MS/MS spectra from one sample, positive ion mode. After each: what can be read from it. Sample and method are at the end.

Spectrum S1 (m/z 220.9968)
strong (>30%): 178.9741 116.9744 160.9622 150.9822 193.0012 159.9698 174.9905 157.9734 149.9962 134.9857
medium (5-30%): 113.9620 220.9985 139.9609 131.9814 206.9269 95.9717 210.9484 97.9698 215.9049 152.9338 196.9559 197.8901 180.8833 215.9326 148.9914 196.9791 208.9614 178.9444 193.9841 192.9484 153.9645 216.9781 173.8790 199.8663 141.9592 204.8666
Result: Best ion formula, uncertain: C5H6FN4OS2+. A better scan would help confirm this. RT 13.8 min.

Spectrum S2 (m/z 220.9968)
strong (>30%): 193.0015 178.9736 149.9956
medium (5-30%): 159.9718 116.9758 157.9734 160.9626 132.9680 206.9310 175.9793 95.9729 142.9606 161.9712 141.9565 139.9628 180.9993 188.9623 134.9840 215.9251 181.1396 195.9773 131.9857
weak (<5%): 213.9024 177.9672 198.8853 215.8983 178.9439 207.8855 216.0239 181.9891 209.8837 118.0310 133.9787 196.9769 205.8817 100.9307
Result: Likely inorganic or metal-containing ion. RT 13.9 min.

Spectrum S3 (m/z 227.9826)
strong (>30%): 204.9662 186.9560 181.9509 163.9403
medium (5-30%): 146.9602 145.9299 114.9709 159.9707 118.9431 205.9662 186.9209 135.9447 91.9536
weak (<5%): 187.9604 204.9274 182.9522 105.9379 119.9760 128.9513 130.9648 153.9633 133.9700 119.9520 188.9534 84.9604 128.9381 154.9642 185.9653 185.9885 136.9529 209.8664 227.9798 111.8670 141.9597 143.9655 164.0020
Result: Likely inorganic or metal-containing ion. RT 13.9 min.

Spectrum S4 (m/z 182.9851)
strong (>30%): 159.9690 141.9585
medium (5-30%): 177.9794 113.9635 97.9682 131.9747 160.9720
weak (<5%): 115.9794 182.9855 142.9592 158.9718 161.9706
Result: Likely inorganic or metal-containing ion. RT 13.9 min.

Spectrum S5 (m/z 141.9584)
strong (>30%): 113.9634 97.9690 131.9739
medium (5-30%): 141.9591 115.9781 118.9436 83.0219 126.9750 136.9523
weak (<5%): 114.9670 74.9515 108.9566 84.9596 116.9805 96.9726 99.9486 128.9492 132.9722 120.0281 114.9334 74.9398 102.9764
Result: Likely inorganic or metal-containing ion. RT 13.9 min.

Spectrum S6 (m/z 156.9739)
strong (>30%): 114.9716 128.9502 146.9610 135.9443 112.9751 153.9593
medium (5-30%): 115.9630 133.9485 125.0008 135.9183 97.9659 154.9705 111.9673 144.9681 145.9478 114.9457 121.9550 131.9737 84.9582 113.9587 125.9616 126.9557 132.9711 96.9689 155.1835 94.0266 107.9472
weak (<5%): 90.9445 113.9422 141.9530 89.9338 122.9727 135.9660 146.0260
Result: Likely inorganic or metal-containing ion. RT 13.9 min.

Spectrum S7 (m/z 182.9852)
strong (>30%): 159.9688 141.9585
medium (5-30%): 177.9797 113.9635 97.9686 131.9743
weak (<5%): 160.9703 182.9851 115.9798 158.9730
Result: Likely inorganic or metal-containing ion. RT 13.9 min.

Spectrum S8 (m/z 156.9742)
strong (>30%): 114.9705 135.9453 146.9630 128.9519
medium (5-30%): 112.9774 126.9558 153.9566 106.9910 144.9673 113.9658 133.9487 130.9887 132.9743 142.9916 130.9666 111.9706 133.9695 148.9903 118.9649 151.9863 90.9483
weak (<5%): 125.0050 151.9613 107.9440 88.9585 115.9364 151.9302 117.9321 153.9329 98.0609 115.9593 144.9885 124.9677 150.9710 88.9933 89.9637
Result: Likely inorganic or metal-containing ion. RT 13.9 min.

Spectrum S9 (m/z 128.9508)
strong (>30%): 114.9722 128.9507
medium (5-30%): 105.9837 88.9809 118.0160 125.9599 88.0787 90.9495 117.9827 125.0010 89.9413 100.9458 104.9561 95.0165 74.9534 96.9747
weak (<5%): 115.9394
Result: Best ion formula, uncertain: C2H3Cl2O2+. A better scan would help confirm this. Some main peaks are unassigned, so the spectrum may be mixed. RT 13.9 min.

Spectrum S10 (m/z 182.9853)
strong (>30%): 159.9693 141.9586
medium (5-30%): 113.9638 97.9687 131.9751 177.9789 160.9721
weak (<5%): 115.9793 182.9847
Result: Likely inorganic or metal-containing ion. RT 13.9 min.

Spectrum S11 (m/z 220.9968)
strong (>30%): 193.0008 [C4H6FN4S2+ (CO lost)] 178.9746 [C4H4FN2OS2+ (CH2N2 lost)] 160.9641 [C4H2FN2S2+ (CH4N2O lost)]
medium (5-30%): 159.9691 132.9723 220.9965 [C5H6FN4OS2+ precursor] 131.9850 175.9744 [C4H3FN3S2+ (CH3NO lost)] 134.9878 157.9741 149.9929 150.9784 177.9780 215.9025 113.9577 215.9319 107.9724 158.9713 179.9706 [C3H3FN3OS2+ (C2H3N lost)] 197.9460 197.9219 173.8713 89.9545 109.9711 129.9770 207.9638 158.9479 [C4FN2S2+ (CH6N2O lost)] 180.9773 193.9865 [C4H5FN3OS2+ (HCN lost)] 139.9601 196.0149 209.9995 178.9295
weak (<5%): 174.9938 95.9726 129.8611
Result: Best ion formula, uncertain: C5H6FN4OS2+. A better scan would help confirm this. RT 13.9 min.

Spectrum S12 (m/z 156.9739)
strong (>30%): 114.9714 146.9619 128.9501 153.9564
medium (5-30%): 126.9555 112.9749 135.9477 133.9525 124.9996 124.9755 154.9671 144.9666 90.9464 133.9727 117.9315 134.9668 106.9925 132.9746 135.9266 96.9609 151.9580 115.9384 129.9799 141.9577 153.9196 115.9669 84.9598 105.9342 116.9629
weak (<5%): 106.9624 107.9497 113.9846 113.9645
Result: Likely inorganic or metal-containing ion. RT 13.9 min.

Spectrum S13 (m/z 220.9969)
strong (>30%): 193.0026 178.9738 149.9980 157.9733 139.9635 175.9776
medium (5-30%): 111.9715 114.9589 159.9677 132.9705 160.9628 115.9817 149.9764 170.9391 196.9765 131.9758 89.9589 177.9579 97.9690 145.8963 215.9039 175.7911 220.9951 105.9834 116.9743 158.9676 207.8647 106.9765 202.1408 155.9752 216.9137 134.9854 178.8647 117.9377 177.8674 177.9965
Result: Best ion formula, uncertain: C5H6FN4OS2+. A better scan would help confirm this. RT 14.0 min.

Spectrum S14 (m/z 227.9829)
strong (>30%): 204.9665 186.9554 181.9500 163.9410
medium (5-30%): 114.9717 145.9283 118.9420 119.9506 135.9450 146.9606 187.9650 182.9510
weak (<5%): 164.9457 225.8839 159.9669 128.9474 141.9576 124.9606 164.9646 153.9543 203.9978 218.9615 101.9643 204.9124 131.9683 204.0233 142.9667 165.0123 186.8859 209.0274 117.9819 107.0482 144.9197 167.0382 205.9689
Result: Likely inorganic or metal-containing ion. RT 14.0 min.

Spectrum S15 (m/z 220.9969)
strong (>30%): 193.0018 [C4H6FN4S2+ (CO lost)]
medium (5-30%): 178.9773 159.9680 220.9985 [C5H6FN4OS2+ precursor] 116.9761 160.9639 [C4H2FN2S2+ (CH4N2O lost)] 174.9881 [C4H5N3OS2+•] 149.9938 157.9746 132.9686 180.9862 206.9256 139.9602 97.9690 [C3NOS+] 141.9560 107.9765 150.9786 [C3H4FN2S2+ (C2H2N2O lost)] 131.9776 214.9264 134.9749 163.8924 208.0074 215.9368
weak (<5%): 169.9277 197.9172 113.9638 179.9736 207.8750 178.9386 201.8666 160.9192 177.8622 194.0058 134.9976 173.8681 148.1140
Result: Best ion formula, uncertain: C5H6FN4OS2+. A better scan would help confirm this. RT 14.0 min.

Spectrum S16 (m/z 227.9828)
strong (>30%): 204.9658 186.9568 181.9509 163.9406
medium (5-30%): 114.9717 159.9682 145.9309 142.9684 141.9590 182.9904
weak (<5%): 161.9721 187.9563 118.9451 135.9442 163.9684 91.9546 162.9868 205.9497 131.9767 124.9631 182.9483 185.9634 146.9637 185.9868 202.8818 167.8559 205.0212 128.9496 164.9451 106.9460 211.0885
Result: Likely inorganic or metal-containing ion. RT 14.0 min.

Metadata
Source: Mus musculus
Mass spectrometer: maXis
This injection: material: urine; treatment: poly I:C, Streptococcus
Study: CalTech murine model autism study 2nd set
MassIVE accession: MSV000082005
